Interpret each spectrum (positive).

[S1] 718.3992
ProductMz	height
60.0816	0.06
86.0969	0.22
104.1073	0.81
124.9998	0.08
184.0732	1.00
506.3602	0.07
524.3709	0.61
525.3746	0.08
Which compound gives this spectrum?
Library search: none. Formula: undetermined. Small ions: 104.1073 C5H14NO+, 86.0969 C5H12N+. Commonly read as 104.1073 (choline), though other structures fit. Eluted at 5.1 min.

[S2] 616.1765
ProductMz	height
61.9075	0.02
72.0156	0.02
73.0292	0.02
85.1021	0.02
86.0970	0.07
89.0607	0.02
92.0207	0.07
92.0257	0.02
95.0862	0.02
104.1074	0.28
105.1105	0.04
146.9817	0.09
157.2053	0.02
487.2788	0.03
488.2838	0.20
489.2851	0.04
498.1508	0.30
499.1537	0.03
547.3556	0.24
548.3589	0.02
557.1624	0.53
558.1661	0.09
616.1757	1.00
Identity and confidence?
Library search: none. Formula: undetermined. Small ions: 104.1074 C5H14NO+, 86.0970 C5H12N+. Commonly read as 104.1074 (choline), though other structures fit. Eluted at 5.0 min.

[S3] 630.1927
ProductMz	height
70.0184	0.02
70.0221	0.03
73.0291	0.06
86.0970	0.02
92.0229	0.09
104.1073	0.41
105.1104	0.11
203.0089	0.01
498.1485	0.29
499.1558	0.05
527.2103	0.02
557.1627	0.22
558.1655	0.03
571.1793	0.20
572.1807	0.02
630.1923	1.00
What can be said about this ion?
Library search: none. Formula: undetermined. Small ions: 104.1073 C5H14NO+, 73.0291 C3H5O2+. Commonly read as 104.1073 (choline), though other structures fit. Eluted at 5.0 min.

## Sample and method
Organism or sample type: Homo sapiens
Instrument: Q-Exactive MS
Study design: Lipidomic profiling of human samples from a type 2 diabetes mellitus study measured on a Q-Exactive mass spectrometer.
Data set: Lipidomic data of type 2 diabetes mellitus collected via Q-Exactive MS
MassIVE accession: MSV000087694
